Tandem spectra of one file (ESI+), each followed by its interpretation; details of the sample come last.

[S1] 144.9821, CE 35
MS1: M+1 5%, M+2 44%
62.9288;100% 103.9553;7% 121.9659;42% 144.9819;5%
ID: Reads as inorganic or metal-containing ion. Estimated probability 0.80. Eluted at 836 s.

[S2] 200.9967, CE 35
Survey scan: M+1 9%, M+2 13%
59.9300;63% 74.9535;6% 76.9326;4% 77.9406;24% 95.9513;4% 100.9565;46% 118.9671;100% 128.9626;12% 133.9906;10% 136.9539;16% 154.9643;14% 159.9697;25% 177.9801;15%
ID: Reads as inorganic or metal-containing ion. Estimated probability 0.80. Eluted at 836 s.

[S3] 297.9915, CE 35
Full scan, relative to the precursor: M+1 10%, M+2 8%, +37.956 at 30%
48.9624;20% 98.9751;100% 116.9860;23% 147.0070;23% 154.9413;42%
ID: Reads as inorganic or metal-containing ion. Estimated probability 0.65. Eluted at 836 s.

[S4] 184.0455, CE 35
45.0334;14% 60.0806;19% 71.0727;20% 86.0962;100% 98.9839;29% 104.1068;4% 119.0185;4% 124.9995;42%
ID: No formula scored well. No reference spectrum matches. The spectrum may be mixed. Eluted at 836 s.

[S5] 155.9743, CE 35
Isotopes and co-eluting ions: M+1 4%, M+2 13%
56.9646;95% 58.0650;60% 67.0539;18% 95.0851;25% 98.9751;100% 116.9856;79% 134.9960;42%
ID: No formula scored well. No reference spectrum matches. Eluted at 836 s.

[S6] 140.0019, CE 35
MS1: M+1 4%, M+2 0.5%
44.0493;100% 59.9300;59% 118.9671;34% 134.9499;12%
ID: Reads as inorganic or metal-containing ion. This scan alone may not settle the call. Estimated probability 0.78. Eluted at 836 s.

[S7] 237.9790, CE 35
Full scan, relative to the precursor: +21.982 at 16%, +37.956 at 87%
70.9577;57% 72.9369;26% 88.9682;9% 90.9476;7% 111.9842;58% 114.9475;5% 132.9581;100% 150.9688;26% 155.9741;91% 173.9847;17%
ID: Reads as inorganic or metal-containing ion. Estimated probability 0.80. Eluted at 837 s.

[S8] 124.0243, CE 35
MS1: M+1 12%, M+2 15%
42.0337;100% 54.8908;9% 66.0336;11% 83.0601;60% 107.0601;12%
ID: No formula scored well. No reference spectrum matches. Eluted at 837 s.

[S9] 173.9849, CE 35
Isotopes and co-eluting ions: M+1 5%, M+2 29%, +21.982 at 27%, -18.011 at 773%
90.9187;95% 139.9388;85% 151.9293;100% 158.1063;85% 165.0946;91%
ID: Reads as inorganic or metal-containing ion. Estimated probability 0.65. Eluted at 837 s.

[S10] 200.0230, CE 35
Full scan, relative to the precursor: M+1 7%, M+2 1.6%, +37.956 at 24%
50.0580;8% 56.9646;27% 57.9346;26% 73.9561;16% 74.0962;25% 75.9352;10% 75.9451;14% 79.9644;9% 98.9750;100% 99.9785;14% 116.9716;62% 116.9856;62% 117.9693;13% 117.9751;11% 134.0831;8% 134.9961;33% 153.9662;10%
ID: Reads as inorganic or metal-containing ion. Estimated probability 0.80. Eluted at 837 s.

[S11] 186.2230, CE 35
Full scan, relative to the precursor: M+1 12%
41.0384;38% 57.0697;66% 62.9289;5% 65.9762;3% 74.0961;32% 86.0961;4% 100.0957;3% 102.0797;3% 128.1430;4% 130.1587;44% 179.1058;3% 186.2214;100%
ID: Small ions: 130.1587 C8H20N+, 128.1430 C8H18N+, 86.0961 C5H12N+, 74.0961 C4H12N+, 57.0697 C4H9+. No formula scored well. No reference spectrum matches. Eluted at 838 s.

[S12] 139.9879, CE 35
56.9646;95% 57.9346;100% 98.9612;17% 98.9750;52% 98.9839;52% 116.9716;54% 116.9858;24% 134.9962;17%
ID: Reads as inorganic or metal-containing ion. Estimated probability 0.80. The spectrum may be mixed. Eluted at 838 s.

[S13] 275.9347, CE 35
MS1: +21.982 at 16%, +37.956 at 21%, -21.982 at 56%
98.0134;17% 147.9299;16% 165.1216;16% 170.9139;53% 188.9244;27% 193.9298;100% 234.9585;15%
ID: Reads as inorganic or metal-containing ion. This scan alone may not settle the call. Estimated probability 0.78. Eluted at 838 s.

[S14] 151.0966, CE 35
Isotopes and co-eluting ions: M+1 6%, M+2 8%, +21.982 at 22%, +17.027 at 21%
45.0333;100%[C2H5O+ (C4H10O3 lost)] 89.0595;9%[C4H9O2+ (C2H6O2 lost)]
ID: Tentatively Triethylene glycol, OCCOCCOCCO (C6H14O4, [M+H]+). Class: Organooxygen compounds. Estimated probability 0.56. Eluted at 838 s.
Structure candidates for C6H14O4 [M+H]+, most likely first: Triethylene glycol, OCCOCCOCCO: 56% | not listed: 44%

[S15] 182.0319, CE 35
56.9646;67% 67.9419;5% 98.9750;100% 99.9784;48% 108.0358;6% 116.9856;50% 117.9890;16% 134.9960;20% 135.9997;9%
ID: Reads as inorganic or metal-containing ion. Estimated probability 0.80. Eluted at 838 s.

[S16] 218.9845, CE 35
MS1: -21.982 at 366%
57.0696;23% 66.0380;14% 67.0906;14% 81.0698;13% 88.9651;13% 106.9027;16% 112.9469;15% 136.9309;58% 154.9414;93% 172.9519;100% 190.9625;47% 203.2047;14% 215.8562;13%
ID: Reads as inorganic or metal-containing ion. Estimated probability 0.80. Eluted at 839 s.

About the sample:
Sample origin: Homo sapiens
MS platform: Thermo Orbitrap Fusion Lumos Tribrid
Health: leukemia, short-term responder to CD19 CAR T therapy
Method: HILIC positive mode
Material: CAR-T cells
Treatment: rapamycin (mTOR inhibitor)
Sample metadata: outcome: Short term responders
Project: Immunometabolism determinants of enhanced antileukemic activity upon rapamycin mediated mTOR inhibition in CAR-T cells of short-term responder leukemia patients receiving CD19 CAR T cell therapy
